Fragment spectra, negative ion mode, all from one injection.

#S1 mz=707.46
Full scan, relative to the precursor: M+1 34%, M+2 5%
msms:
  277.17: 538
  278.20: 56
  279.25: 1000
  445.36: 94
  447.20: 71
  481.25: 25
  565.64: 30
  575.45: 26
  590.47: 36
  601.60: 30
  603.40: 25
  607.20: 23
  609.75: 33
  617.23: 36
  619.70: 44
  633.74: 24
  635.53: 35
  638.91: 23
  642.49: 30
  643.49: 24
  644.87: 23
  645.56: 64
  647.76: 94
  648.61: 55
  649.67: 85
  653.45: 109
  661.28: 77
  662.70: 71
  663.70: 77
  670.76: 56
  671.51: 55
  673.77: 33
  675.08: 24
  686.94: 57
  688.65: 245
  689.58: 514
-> Best ion formula, uncertain: C40H68O8P-. The call may need more than this one scan. tR 100.2 min. CE 35.

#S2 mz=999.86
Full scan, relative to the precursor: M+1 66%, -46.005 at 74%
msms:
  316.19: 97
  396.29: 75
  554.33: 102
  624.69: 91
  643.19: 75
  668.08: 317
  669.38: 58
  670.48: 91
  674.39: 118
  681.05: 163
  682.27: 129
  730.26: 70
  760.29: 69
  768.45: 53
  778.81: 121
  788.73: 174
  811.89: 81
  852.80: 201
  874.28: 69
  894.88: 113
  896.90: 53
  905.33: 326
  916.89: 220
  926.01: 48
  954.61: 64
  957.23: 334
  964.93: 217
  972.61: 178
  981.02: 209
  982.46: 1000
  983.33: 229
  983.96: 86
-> Best ion formula, uncertain: C63H115O8-. This scan alone may not settle the call. tR 99.6 min. CE 35.

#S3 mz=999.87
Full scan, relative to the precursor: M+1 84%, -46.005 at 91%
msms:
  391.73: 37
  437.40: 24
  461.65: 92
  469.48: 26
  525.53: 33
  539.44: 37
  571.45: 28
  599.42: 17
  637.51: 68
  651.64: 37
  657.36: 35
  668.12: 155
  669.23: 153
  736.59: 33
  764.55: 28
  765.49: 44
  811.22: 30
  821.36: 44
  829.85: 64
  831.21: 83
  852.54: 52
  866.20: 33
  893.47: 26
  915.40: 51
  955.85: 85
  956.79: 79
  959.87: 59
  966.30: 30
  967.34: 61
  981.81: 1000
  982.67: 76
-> Best ion formula, uncertain: C63H115O8-. This scan alone may not settle the call. tR 99.9 min. CE 35.

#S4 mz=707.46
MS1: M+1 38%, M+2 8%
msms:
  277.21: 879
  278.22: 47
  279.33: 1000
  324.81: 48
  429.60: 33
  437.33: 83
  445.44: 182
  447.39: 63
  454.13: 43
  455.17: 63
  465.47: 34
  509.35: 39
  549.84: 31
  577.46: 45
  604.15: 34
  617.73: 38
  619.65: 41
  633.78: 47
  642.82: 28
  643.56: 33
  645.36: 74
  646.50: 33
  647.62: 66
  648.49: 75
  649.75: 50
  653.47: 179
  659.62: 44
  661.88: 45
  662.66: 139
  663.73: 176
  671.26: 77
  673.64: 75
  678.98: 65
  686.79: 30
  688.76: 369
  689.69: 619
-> Composition C38H69NaO8P-; not identified further. Another ion of the same compound would help confirm this. tR 99.6 min. CE 35.

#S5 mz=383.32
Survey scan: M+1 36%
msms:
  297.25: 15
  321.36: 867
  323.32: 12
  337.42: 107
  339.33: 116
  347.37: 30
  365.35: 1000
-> Best ion formula, uncertain: C23H43O4-. The call may need more than this one scan. tR 100.1 min. CE 35.

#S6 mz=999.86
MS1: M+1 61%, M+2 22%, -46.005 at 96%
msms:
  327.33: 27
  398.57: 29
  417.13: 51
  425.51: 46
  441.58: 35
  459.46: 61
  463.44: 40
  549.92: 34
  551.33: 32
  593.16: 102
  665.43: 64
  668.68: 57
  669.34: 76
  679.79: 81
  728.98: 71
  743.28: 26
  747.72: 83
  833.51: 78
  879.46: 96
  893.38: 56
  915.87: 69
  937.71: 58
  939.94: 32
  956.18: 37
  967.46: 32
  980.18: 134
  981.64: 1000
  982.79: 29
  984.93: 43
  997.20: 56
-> Best ion formula, uncertain: C63H115O8-. This scan alone may not settle the call. tR 99.9 min. CE 35.

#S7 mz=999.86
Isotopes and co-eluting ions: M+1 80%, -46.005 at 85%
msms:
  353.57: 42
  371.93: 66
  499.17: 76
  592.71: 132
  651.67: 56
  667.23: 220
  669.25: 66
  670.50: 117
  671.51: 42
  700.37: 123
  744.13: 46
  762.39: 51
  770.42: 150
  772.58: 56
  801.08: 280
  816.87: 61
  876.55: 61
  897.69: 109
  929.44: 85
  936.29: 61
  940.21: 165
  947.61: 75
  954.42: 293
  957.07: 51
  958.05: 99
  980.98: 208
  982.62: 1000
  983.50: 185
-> Best ion formula, uncertain: C63H115O8-. This scan alone may not settle the call. tR 99.6 min. CE 35.

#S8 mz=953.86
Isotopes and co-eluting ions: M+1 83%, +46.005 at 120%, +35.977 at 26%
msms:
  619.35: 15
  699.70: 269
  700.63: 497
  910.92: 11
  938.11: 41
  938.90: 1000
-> Best ion formula, uncertain: C62H113O6-. Another ion of the same compound would help confirm this. tR 100.0 min. CE 35.

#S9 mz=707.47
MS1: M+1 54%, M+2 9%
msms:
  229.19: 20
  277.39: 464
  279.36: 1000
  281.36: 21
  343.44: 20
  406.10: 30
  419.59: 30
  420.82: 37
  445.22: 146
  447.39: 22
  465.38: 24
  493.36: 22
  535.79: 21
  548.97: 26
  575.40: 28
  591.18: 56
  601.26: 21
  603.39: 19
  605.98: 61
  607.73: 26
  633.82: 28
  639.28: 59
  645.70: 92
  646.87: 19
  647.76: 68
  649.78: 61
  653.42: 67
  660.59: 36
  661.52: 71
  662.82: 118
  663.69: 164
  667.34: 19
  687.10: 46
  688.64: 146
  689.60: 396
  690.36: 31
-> Composition C38H69NaO8P-; not identified further. Another ion of the same compound would help confirm this. tR 99.7 min. CE 35.

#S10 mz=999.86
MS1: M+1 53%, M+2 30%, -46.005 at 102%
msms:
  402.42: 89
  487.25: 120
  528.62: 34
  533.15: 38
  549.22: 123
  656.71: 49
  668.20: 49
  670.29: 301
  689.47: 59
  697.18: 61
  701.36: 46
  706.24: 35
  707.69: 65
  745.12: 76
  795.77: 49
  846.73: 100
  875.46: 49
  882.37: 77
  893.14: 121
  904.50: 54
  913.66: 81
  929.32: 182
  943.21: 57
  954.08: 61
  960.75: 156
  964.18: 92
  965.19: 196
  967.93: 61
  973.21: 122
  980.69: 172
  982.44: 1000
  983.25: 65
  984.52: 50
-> Best ion formula, uncertain: C63H115O8-. This scan alone may not settle the call. tR 100.0 min. CE 35.

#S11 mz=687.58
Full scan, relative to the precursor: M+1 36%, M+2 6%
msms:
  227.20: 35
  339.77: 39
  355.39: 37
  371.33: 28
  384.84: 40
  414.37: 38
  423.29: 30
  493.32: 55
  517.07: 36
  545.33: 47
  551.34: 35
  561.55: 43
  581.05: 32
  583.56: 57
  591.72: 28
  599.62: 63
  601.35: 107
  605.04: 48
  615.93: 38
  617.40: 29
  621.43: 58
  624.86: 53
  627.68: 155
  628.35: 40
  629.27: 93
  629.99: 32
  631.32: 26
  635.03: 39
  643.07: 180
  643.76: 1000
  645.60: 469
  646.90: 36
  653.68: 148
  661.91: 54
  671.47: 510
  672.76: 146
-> Reads as inorganic or metal-containing ion. This scan alone may not settle the call. Confidence 0.78. tR 101.7 min. CE 35.

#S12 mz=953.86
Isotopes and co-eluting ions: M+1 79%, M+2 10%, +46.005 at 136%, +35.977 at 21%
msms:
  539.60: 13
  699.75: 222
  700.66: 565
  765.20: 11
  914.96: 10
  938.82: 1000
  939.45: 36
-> Best ion formula, uncertain: C62H113O6-. Another ion of the same compound would help confirm this. tR 99.6 min. CE 35.

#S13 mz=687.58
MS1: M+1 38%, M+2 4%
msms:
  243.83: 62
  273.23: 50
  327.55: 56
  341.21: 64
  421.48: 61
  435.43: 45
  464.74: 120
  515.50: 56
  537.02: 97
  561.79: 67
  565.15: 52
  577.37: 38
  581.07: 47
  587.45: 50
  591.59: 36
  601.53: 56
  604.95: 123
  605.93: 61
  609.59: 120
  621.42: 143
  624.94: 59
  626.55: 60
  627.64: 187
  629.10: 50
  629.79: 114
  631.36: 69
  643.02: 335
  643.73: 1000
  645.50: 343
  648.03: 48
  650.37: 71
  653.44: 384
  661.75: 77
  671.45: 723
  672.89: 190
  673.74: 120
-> Reads as inorganic or metal-containing ion. This scan alone may not settle the call. Confidence 0.78. tR 101.6 min. CE 35.

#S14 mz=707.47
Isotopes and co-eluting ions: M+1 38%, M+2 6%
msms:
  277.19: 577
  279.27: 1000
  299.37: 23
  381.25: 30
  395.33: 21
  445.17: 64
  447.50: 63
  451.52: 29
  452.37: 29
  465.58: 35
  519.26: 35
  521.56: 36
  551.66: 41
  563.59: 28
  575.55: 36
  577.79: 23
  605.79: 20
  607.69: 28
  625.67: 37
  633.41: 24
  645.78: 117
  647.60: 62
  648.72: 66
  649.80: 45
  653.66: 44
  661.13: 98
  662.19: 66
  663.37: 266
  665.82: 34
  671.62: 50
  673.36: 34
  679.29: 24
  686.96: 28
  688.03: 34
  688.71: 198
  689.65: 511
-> Best ion formula, uncertain: C38H69NaO8P-. Another ion of the same compound would help confirm this. tR 100.1 min. CE 35.

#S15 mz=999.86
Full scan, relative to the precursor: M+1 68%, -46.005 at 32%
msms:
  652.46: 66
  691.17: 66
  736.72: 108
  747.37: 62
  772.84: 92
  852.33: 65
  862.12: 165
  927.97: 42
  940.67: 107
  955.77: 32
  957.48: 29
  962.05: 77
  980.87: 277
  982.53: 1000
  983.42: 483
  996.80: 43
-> Best ion formula, uncertain: C63H115O8-. This scan alone may not settle the call. tR 101.7 min. CE 35.

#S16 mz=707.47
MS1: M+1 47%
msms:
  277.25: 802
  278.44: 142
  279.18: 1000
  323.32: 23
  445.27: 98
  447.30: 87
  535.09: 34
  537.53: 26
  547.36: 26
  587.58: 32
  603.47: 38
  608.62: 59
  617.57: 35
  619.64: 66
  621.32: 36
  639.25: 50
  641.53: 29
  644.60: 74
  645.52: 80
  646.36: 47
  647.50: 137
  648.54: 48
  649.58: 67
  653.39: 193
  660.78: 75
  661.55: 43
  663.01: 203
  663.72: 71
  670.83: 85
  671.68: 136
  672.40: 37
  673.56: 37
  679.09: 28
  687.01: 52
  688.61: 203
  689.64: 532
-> Best ion formula, uncertain: C40H68O8P-. The call may need more than this one scan. tR 100.5 min. CE 35.

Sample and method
Mass spectrometer: LTQ-FT (Thermo Fisher Scientific)
Run details: blank or medium control
Study: LC-MS analysis of parsley
